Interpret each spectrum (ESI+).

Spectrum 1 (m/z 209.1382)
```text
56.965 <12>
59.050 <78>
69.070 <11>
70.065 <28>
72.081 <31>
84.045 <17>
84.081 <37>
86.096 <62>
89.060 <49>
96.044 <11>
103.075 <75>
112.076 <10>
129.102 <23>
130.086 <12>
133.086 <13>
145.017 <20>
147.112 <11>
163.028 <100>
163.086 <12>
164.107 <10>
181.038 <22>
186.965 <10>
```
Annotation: Low-mass fragments fit 147.112 C6H15N2O2+, 133.086 C6H13O3+, 130.086 C6H12NO2+, 129.102 C6H13N2O+, 112.076 C6H10NO+, 103.075 C5H11O2+, 96.044 C5H6NO+, 89.060 C4H9O2+, 86.096 C5H12N+, 84.081 C5H10N+, 84.045 C4H6NO+, 72.081 C4H10N+, 70.065 C4H8N+, 59.050 C3H7O+. Commonly read as 89.060 (polyethylene glycol unit), 86.096 (leucine or isoleucine immonium), 84.081 (lysine or pipecolate immonium), though other structures fit. RT 63 s.

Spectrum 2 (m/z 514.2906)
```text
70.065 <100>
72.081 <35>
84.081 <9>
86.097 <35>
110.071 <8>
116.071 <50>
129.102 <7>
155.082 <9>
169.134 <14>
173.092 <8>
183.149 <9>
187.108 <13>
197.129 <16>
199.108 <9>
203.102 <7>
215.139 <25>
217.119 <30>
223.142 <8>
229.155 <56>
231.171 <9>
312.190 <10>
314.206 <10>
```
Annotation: Candidate ion formulas, none certain: C28H40N3O6+ (score 0.23, explains 96%). Low-mass fragments fit 173.092 C7H13N2O3+, 169.134 C9H17N2O+, 155.082 C7H11N2O2+, 116.071 C5H10NO2+, 110.071 C5H8N3+, 86.097 C5H12N+, 84.081 C5H10N+, 72.081 C4H10N+, 70.065 C4H8N+. Commonly read as 86.097 (leucine or isoleucine immonium), 70.065 (proline immonium), though other structures fit. RT 63 s.

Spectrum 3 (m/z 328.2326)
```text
70.065 <13>
72.081 <5>
84.081 <8>
85.029 <5> (C4H5O2+)
86.097 <14>
87.044 <4>
89.060 <100> (C4H9O2+)
90.063 <3>
103.039 <7> (C4H7O3+)
107.070 <3>
110.071 <4>
116.071 <9>
129.102 <3>
133.086 <65> (C6H13O3+ (loss of C8H21NO4))
134.089 <3>
177.112 <21> (C8H17O4+ (loss of C6H17NO3))
185.165 <2>
195.124 <4>
239.150 <3>
283.175 <75> (C12H27O7+ (loss of C2H7N))
284.178 <5>
328.232 <2> (C14H34NO7+ precursor)
```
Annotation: Likely formula C14H30O7 ([M+NH4]+, ion C14H34NO7+). RT 65 s.
Structure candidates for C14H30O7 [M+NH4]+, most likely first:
- CCOCCOCCOCCOCCOCCOCCO: 0.54
- none of these: 0.46

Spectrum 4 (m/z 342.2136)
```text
70.065 <100>
72.081 <29>
84.081 <33>
86.097 <71>
87.044 <24> (C4H7O2+)
89.060 <55> (C4H9O2+)
103.039 <70> (C4H7O3+)
110.071 <14>
114.055 <25>
116.071 <23>
120.081 <18>
131.070 <14> (C6H11O3+)
133.086 <28> (C6H13O3+)
134.097 <21>
155.082 <15>
229.155 <31>
263.139 <20>
267.134 <19>
296.196 <19>
297.154 <29> (C12H25O8+ (loss of C2H7N))
309.144 <22>
342.212 <27> (C14H32NO8+ precursor)
```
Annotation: Best ion formula, uncertain: C14H32NO8+. RT 65 s.

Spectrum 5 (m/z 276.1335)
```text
70.065 <60> (C4H8N+)
72.081 <25> (C4H10N+)
84.044 <17> (C4H6NO+ (loss of C10H12N2O2))
84.081 <30> (C5H10N+ (loss of C9H8N2O3))
86.097 <39> (C5H12N+ (loss of C9H6N2O3))
98.060 <13> (C5H8NO+ (loss of C9H10N2O2))
113.071 <17> (C5H9N2O+ (loss of C9H9NO2))
116.107 <36> (C6H14NO+ (loss of C8H4N2O2))
120.081 <30> (C8H10N+ (loss of C6H8N2O3))
130.065 <25> (C9H8N+ (loss of C5H10N2O3))
132.081 <32> (C9H10N+ (loss of C5H8N2O3))
144.081 <57> (C10H10N+ (loss of C4H8N2O3))
159.092 <100> (C10H11N2+ (loss of C4H7NO3))
170.060 <23> (C11H8NO+ (loss of C3H10N2O2))
172.112 <20> (C12H14N+ (loss of C2H4N2O3))
188.071 <56> (C11H10NO2+ (loss of C3H8N2O))
205.097 <30> (C11H13N2O2+ (loss of C3H5NO))
217.134 <35> (C13H17N2O+ (loss of CHNO2))
234.952 <16>
259.108 <63> (C14H15N2O3+ (loss of NH3))
259.154 <22>
276.135 <16> (C14H18N3O3+ precursor)
```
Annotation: [M+H]+ of C14H17N3O3; a weak lead is tryptophylalanine, CC(NC(=O)C(N)Cc1c[nH]c2ccccc12)C(=O)O or something close to it. RT 65 s.
Structure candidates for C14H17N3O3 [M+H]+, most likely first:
- tryptophylalanine, CC(NC(=O)C(N)Cc1c[nH]c2ccccc12)C(=O)O: 0.60
- Alanyl-tryptophan, CC(N)C(=O)NC(Cc1c[nH]c2ccccc12)C(=O)O: 0.04
- none of these: 0.36

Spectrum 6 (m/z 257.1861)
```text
69.070 <3> (C5H9+ (loss of C8H16N2O3))
70.065 <20> (C4H8N+ (loss of C9H17NO3))
72.081 <8> (C4H10N+ (loss of C9H15NO3))
84.044 <4> (C4H6NO+ (loss of C9H19NO2))
84.081 <8> (C5H10N+ (loss of C8H15NO3))
84.960 <5>
86.097 <34> (C5H12N+ (loss of C8H13NO3))
89.060 <12>
103.123 <9> (C5H15N2+ (loss of C8H10O3))
110.071 <3>
116.071 <5> (C5H10NO2+ (loss of C8H15NO))
128.107 <11> (C7H14NO+ (loss of C6H11NO2))
129.102 <3> (C6H13N2O+ (loss of C7H12O2))
133.086 <7>
141.102 <3> (C7H13N2O+ (loss of C6H12O2))
157.109 <3>
175.119 <3>
211.181 <23> (C12H23N2O+ (loss of CH2O2))
228.182 <4>
234.952 <19>
239.149 <5>
257.186 <100> (C13H25N2O3+ precursor)
```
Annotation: Likely formula C13H24N2O3 ([M+H]+, ion C13H25N2O3+). RT 66 s.

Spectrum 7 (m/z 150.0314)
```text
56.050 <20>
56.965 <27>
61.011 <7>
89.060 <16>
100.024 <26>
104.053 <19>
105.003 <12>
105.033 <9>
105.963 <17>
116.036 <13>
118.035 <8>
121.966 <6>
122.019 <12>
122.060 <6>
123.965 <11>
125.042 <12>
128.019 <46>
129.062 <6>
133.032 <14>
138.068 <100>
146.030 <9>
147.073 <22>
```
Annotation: Low-mass fragments fit 89.060 C4H9O2+, 56.050 C3H6N+. Commonly read as 89.060 (polyethylene glycol unit), though other structures fit. RT 67 s.

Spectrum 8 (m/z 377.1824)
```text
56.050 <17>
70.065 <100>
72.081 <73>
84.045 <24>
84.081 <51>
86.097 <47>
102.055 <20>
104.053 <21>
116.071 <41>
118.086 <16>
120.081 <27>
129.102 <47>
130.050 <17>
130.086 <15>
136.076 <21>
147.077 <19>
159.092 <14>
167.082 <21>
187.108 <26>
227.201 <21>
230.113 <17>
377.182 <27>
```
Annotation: Candidate ion formulas, none certain: C18H25N4O5+ (score 0.10, explains 92%). Low-mass fragments fit 167.082 C8H11N2O2+, 159.092 C10H11N2+, 147.077 C5H11N2O3+, 136.076 C8H10NO+, 130.086 C6H12NO2+, 130.050 C5H8NO3+, 129.102 C6H13N2O+, 120.081 C8H10N+, 118.086 C5H12NO2+, 116.071 C5H10NO2+, 102.055 C4H8NO2+, 86.097 C5H12N+, 84.081 C5H10N+, 84.045 C4H6NO+, 72.081 C4H10N+, 70.065 C4H8N+, 56.050 C3H6N+. Commonly read as 136.076 (tyrosine immonium), 120.081 (phenylalanine immonium), 86.097 (leucine or isoleucine immonium), though other structures fit. RT 67 s.

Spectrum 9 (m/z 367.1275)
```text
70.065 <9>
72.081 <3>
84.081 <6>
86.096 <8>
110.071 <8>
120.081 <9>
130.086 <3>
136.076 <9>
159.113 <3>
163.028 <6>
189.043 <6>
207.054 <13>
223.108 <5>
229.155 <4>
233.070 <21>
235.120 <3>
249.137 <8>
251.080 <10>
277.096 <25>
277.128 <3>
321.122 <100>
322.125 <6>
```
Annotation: Candidate ion formulas, none certain: C12H23N4O7S+ (score 0.52, explains 92%). If right, neutral C12H22N4O7S, [M+H]+. Assuming C12H23N4O7S+: peaks explained: 321.122 C11H21N4O5S+, 277.096 C9H17N4O4S+, 251.080 C7H15N4O4S+, 233.070 C7H13N4O3S+, 223.108 C11H15N2O3+, 207.054 C5H11N4O3S+, 189.043 C5H9N4O2S+, 136.076 C8H10NO+, 120.081 C8H10N+, 110.071 C5H8N3+, 86.096 C5H12N+, 84.081 C5H10N+, 70.065 C4H8N+. Losses from the precursor: CH2O2 to 321.122. RT 67 s.

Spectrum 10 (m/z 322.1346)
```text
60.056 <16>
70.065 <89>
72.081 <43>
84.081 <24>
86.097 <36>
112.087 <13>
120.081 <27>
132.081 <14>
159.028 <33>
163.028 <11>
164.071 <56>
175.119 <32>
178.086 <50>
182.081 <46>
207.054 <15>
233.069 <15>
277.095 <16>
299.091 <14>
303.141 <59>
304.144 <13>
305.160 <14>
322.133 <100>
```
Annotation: Low-mass fragments fit 132.081 C9H10N+, 120.081 C8H10N+, 112.087 C5H10N3+, 86.097 C5H12N+, 84.081 C5H10N+, 72.081 C4H10N+, 70.065 C4H8N+. Commonly read as 120.081 (phenylalanine immonium), 86.097 (leucine or isoleucine immonium), 84.081 (lysine or pipecolate immonium), though other structures fit. RT 68 s.

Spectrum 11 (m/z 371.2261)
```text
70.065 <97> (C4H8N+)
72.081 <19> (C4H10N+)
84.044 <8> (C4H6NO+)
84.081 <18> (C5H10N+)
86.097 <41> (C5H12N+)
87.055 <13> (C3H7N2O+)
88.076 <10> (C4H10NO+)
88.112 <31> (C5H14N+)
89.060 <68>
110.071 <22> (C5H8N3+)
114.091 <10> (C6H12NO+)
116.071 <17> (C5H10NO2+)
129.102 <14> (C6H13N2O+)
133.086 <35>
155.081 <8> (C7H11N2O2+)
157.134 <13> (C8H17N2O+)
177.113 <9>
187.108 <100> (C8H15N2O3+ (loss of C9H16N2O2))
196.061 <9> (C9H10NO4+ (loss of C8H21N3O))
229.155 <9> (C11H21N2O3+ (loss of C6H10N2O2))
283.174 <8>
325.114 <13>
```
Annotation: Best ion formula, uncertain: C17H31N4O5+. RT 68 s.

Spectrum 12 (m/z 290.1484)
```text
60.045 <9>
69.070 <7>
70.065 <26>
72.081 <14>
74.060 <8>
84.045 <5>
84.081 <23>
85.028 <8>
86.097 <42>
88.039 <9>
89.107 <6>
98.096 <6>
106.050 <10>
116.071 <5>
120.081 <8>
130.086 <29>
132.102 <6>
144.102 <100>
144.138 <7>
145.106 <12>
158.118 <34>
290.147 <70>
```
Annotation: Low-mass fragments fit 158.118 C8H16NO2+, 144.138 C8H18NO+, 144.102 C7H14NO2+, 132.102 C6H14NO2+, 130.086 C6H12NO2+, 120.081 C8H10N+, 116.071 C5H10NO2+, 106.050 C3H8NO3+, 98.096 C6H12N+, 89.107 C4H13N2+, 88.039 C3H6NO2+, 86.097 C5H12N+, 85.028 C4H5O2+, 84.081 C5H10N+, 84.045 C4H6NO+, 74.060 C3H8NO+, 72.081 C4H10N+, 70.065 C4H8N+, 69.070 C5H9+, 60.045 C2H6NO+. Commonly read as 86.097 (leucine or isoleucine immonium), 84.081 (lysine or pipecolate immonium), 70.065 (proline immonium), though other structures fit. RT 68 s.

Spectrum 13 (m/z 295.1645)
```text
69.070 <2>
84.044 <4>
84.081 <6> (C5H10N+)
86.096 <91> (C5H12N+)
87.100 <2>
91.054 <3>
119.049 <6> (C8H7O+ (loss of C7H16N2O3))
120.081 <14> (C8H10N+ (loss of C7H13NO4))
121.065 <3>
129.102 <2>
130.086 <2>
132.102 <3>
136.076 <100> (C8H10NO+ (loss of C7H13NO3))
137.079 <4>
150.077 <2>
165.055 <4> (C9H9O3+ (loss of C6H14N2O))
166.086 <9> (C9H12NO2+ (loss of C6H11NO2))
182.081 <9> (C9H12NO3+ (loss of C6H11NO))
191.118 <5> (C11H15N2O+ (loss of C4H8O3))
231.113 <2>
249.159 <3>
295.164 <6> (C15H23N2O4+ precursor)
```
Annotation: Likely Ile-Tyr, CCC(C)C(N)C(=O)NC(Cc1ccc(O)cc1)C(=O)O or a close isomer (C15H22N2O4, [M+H]+). RT 69 s.
Structure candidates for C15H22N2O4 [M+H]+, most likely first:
- H-Leu-Tyr-OH, CC(C)CC(N)C(=O)NC(Cc1ccc(O)cc1)C(=O)O: 0.30
- Ile-Tyr, CCC(C)C(N)C(=O)NC(Cc1ccc(O)cc1)C(=O)O: 0.06
- H-Tyr-Leu-OH, CC(C)CC(NC(=O)C(N)Cc1ccc(O)cc1)C(=O)O: 0.06
- none of these: 0.58

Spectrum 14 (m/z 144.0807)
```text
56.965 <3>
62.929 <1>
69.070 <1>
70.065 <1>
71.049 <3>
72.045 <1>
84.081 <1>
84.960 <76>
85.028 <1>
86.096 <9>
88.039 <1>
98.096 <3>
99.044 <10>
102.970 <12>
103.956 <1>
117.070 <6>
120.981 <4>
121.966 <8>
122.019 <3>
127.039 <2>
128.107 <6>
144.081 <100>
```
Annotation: Best ion formula, uncertain: C10H10N+. Possibly formed in the source. RT 70 s.

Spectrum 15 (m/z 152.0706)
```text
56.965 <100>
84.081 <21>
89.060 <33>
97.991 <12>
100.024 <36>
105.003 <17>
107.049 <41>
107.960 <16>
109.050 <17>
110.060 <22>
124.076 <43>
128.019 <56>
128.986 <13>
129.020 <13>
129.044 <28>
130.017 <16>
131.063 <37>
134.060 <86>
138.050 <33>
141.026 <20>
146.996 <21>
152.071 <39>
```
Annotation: Ion formula C8H10NO2+; adduct and structure open. Much of the strong signal is not assigned to this ion. RT 71 s.

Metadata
Organism or sample type: Homo sapiens
Instrument: Q Exactive
Study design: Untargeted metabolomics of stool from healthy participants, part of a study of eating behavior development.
Material: stool
Method: C18 RP-UHPLC, Q Exactive, positive mode
Clinical group: healthy
Extract: ethanol-water (9:1)
Title: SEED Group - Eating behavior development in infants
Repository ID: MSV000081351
